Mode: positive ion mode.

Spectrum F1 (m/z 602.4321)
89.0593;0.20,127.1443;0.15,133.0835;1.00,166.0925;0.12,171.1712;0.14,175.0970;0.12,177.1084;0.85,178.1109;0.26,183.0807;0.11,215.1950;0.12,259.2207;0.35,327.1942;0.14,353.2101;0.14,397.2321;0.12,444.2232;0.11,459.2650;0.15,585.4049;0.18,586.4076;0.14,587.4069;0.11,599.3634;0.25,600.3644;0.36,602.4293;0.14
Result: Losses from the precursor: NH3 to 585.4049. Retention time: 2.2 min.

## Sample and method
MS platform: maXis
Study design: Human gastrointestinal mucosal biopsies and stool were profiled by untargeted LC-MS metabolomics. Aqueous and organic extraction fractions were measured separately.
Run details: method: organic extract, maXis; run type: blank
Data set: Human dataset
Keywords: Human, Gastrointestinal tract
